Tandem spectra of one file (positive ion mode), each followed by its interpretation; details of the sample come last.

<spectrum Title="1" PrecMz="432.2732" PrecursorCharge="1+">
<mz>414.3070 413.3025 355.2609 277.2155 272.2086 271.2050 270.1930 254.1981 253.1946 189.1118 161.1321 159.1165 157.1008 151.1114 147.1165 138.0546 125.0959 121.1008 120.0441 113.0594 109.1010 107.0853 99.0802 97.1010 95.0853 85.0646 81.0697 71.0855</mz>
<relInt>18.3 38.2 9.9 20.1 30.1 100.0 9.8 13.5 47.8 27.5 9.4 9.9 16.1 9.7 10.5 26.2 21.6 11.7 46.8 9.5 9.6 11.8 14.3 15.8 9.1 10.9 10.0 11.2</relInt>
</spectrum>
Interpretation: Ion formula probably C25H38NO5+. A better scan would help confirm this. (p = 0.88). tR 6.7 min.
Assigned peaks: 71.0855 C5H11+; 81.0697 C6H9+; 85.0646 C5H9O+; 95.0853 C7H11+; 97.1010 C7H13+; 99.0802 C6H11O+; 107.0853 C8H11+; 109.1010 C8H13+; 113.0594 C6H9O2+; 120.0441 C7H6NO+; 125.0959 C8H13O+; 138.0546 C7H8NO2+; 147.1165 C11H15+; 151.1114 C10H15O+; 157.1008 C12H13+; 159.1165 C12H15+; 161.1321 C12H17+; 189.1118 C9H17O4+; 253.1946 C19H25+; 271.2050 C19H27O+; 277.2155 C18H29O2+

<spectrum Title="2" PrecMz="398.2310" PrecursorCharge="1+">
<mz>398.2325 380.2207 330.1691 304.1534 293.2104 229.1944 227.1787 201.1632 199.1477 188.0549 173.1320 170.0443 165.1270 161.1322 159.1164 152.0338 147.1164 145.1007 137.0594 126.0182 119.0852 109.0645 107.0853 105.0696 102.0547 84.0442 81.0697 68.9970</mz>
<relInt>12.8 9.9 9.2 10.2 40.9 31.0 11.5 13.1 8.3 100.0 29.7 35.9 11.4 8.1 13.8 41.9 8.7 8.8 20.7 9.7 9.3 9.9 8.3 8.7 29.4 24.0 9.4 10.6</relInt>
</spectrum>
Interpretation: C24H32NO4+; most likely C24H31NO4 as [M+H]+. No structure assigned. Likely class: Pyrrolines. (p = 0.92). tR 6.7 min.
Assigned peaks: 68.9970 C3HO2+; 81.0697 C6H9+; 84.0442 C4H6NO+; 102.0547 C4H8NO2+; 105.0696 C8H9+; 107.0853 C8H11+; 109.0645 C7H9O+; 119.0852 C9H11+; 126.0182 C5H4NO3+; 137.0594 C8H9O2+; 145.1007 C11H13+; 147.1164 C11H15+; 152.0338 C7H6NO3+; 159.1164 C12H15+; 161.1322 C12H17+; 165.1270 C11H17O+; 170.0443 C7H8NO4+; 173.1320 C13H17+; 199.1477 C15H19+; 201.1632 C15H21+; 227.1787 C17H23+; 229.1944 C17H25+; 293.2104 C18H29O3+; 304.1534 C17H22NO4+ loss of C7H10; 330.1691 C19H24NO4+ loss of C5H8; 380.2207 C24H30NO3+ loss of H2O; 398.2325 precursor
Ranked candidates for C24H31NO4 [M+H]+: Altercrasin E, CC=CC1C=C2C=CC3CC(C)CCC3C2(C)C(=O)C12C(=O)NC(C(C)O)C2=O 15%; CC=CC=CC1C=CC2CC(C)C=CC2C1(C)C(O)=C1C(=O)NC(C(C)O)C1=O (in silico) 10%; something else 75%

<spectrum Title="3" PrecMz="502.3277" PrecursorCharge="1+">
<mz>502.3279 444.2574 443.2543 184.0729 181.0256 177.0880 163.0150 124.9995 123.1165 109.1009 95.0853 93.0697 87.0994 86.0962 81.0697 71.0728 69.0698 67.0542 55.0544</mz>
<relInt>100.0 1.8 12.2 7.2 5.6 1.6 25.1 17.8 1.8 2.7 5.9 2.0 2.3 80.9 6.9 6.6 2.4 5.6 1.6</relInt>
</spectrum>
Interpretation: C26H49NO6P+; most likely C26H48NO6P as [M+H]+. No structure assigned. Likely class: Glycerophospholipids. (p = 0.73). tR 6.7 min.
Assigned peaks: 67.0542 C5H7+; 81.0697 C6H9+; 86.0962 C5H12N+; 95.0853 C7H11+; 124.9995 C2H6O4P+; 163.0150 C5H8O4P+; 181.0256 C5H10O5P+; 184.0729 C5H15NO4P+; 443.2543 C23H40O6P+ loss of C3H9N; 502.3279 precursor

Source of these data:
Source: Alternaria
Mass spectrometer: Q Exactive
Preparation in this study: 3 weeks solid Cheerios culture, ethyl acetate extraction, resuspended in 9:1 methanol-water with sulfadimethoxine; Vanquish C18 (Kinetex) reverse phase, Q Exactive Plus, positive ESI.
Extract: ethyl acetate
Time: 3 weeks
Material: fungal culture extract
Method: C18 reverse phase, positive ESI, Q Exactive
Study: Chemical and Genetic Fungal Diversity
